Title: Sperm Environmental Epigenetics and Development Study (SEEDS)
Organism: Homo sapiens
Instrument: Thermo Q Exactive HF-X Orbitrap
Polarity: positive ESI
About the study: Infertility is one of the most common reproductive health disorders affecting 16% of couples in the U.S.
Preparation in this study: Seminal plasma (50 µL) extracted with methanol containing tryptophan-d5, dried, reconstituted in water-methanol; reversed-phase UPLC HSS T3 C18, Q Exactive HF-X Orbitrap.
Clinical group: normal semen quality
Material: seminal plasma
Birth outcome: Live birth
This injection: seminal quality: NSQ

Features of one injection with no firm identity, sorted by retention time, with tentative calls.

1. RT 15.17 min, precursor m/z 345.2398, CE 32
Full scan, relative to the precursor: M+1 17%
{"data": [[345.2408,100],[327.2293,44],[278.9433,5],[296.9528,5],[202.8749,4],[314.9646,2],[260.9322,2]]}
Precursor loses H2O to 327.2293. Candidate ion formulas, none certain: C20H34NaO3+ (score 0.22, explains 29%). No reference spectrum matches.

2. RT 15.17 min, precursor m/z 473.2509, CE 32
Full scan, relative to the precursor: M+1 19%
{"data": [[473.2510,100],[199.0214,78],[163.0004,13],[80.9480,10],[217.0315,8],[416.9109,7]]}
Fragments: 217.0315 C6H10NaO7+, 199.0214 C6H8NaO6+, 163.0004 C6H4NaO4+. Ion C25H38NaO7+, likely [M+Na]+ of C25H38O7; structure open. Estimated probability 0.72.
Candidates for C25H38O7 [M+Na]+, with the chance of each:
- CC12C=CCC1C1CCC3CC(OC4OC(C(=O)O)C(O)C(O)C4O)CCC3(C)C1CC2 0.50
- none of these 0.50

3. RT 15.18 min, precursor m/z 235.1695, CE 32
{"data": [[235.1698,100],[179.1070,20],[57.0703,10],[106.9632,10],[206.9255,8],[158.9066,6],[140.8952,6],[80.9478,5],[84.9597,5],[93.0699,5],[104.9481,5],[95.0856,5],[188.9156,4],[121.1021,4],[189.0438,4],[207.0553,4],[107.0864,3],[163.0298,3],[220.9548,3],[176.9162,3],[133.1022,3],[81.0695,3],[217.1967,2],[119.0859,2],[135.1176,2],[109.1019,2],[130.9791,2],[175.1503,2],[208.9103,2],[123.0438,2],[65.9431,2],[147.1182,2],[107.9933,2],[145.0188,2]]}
Precursor loses C4H8 to 179.1070. The ion is C15H23O2+. The spectrum may be mixed.

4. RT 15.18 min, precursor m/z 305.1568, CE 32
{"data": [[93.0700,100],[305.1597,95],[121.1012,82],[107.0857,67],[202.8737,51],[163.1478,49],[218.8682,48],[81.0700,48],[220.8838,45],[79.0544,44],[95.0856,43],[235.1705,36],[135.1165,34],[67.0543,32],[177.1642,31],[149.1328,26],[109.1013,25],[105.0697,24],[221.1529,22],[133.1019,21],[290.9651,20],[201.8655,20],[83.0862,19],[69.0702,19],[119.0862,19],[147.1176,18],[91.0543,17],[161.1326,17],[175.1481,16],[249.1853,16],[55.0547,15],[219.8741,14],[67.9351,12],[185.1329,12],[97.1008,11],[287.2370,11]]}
Ion formula probably C18H25O2S+. A better scan would help confirm this. Estimated probability 0.80. The spectrum may be mixed.

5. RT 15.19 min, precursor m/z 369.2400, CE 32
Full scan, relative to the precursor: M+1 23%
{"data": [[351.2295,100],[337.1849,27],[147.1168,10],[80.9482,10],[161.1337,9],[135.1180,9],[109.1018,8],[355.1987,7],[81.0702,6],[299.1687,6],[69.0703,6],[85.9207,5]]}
Precursor loses H2O to 351.2295. Candidate ion formulas, none certain: C17H38O6P+ (score 0.60, explains 49%); C22H34NaO3+ (score 0.18, explains 49%). The first would be C17H37O6P as [M+H]+. Under C17H38O6P+: fragments: 351.2295 C17H36O5P+, 147.1168 C11H15+, 109.1018 C8H13+, 81.0702 C6H9+, 69.0703 C5H9+. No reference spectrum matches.

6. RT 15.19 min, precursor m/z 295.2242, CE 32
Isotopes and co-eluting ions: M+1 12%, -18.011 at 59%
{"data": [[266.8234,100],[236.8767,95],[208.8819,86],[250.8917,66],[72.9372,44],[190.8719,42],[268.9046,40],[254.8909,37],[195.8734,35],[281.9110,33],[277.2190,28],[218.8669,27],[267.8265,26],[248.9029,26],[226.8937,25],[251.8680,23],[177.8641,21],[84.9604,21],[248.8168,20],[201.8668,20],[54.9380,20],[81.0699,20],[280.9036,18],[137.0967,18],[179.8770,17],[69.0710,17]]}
Fragments with one fitting formula: 81.0699 C6H9+. No formula scored well. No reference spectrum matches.

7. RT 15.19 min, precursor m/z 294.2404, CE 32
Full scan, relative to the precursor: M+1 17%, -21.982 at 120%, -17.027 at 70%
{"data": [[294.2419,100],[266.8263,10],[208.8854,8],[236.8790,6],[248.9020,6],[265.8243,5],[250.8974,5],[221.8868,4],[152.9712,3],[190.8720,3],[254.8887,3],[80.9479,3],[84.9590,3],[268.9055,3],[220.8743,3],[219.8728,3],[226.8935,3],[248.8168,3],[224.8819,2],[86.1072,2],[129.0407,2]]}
The ion is C16H33NNaO2+. Another ion of the same compound would help confirm this.

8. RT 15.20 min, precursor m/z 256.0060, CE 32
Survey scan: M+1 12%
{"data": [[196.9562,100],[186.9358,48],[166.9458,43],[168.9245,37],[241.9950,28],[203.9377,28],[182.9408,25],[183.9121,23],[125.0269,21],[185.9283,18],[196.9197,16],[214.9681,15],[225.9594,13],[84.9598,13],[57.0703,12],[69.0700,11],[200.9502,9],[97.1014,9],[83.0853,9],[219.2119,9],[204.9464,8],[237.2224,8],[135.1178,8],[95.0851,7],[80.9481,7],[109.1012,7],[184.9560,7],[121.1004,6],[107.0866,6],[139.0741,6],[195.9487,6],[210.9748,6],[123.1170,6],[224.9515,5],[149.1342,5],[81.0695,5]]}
Likely inorganic or metal-containing ion. Estimated probability 0.80.

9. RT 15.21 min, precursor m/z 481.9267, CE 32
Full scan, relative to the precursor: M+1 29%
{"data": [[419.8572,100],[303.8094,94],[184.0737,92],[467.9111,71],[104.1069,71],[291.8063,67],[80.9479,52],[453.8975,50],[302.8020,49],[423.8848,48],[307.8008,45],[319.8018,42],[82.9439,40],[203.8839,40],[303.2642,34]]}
Likely inorganic or metal-containing ion. Estimated probability 0.65.

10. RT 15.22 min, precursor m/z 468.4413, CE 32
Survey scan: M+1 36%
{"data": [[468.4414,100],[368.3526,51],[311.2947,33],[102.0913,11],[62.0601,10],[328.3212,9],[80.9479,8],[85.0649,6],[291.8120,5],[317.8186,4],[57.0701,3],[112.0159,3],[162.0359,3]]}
[M+H]+ of C29H57NO3; probably CCCCCCCCCCCCCCCCCC(=O)OCCN1C(C)(C)CC(O)CC1(C)C or a near isomer. Likely class: Fatty Acyls. Estimated probability 0.70.
Candidates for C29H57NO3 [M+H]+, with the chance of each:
- CCCCCCCCCCCCCCCCCC(=O)OCCN1C(C)(C)CC(O)CC1(C)C 0.70
- none of these 0.30

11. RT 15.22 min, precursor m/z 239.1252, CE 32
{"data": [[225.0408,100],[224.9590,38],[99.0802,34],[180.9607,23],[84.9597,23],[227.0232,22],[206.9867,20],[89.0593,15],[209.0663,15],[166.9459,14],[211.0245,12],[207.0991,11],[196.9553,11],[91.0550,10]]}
Likely metal adduct ion. Estimated probability 0.93. The spectrum may be mixed.

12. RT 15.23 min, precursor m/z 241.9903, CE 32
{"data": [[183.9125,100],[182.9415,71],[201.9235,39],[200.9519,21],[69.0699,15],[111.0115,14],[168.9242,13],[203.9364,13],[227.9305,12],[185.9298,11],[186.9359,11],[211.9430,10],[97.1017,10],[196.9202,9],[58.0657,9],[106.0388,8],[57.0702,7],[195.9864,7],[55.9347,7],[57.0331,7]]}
Likely inorganic or metal-containing ion. Estimated probability 0.80.

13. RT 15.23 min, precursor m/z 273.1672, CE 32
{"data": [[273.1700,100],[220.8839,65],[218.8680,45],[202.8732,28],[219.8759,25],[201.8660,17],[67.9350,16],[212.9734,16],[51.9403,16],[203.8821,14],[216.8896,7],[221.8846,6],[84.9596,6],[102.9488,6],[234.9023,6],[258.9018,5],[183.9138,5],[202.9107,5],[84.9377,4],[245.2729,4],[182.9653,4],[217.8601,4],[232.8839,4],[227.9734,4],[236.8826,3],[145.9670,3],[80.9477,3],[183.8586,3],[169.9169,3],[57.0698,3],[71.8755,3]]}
Likely inorganic or metal-containing ion. Estimated probability 0.80. The spectrum may be mixed.

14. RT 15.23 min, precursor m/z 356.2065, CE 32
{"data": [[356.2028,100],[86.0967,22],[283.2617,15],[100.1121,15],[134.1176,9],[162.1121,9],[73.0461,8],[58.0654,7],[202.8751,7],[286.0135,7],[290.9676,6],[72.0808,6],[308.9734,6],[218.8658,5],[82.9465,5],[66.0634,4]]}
Fragments with one fitting formula: 134.1176 C6H16NO2+, 100.1121 C6H14N+, 86.0967 C5H12N+. No formula scored well. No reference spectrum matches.

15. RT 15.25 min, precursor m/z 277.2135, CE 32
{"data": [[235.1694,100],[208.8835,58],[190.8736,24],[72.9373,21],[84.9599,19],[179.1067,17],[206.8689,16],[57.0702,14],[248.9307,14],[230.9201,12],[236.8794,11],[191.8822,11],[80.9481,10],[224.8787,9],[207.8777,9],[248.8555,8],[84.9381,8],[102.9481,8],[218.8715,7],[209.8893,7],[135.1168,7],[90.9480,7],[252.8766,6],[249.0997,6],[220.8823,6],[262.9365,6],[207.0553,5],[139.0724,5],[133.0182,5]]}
Fragments with one fitting formula: 57.0702 C4H9+. No formula scored well. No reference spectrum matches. The spectrum may be mixed.

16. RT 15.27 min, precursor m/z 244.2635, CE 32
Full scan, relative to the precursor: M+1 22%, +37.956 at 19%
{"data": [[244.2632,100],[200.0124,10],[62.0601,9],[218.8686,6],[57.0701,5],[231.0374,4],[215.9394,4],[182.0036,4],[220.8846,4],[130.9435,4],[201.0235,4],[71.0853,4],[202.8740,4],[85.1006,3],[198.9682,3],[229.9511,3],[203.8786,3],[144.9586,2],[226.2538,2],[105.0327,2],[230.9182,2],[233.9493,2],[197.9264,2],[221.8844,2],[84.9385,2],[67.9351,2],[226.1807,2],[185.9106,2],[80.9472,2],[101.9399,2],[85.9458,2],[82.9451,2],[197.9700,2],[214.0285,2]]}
Precursor loses H2O to 226.2538. Ion C15H34NO+, likely [M+H]+ of C15H33NO; structure open.
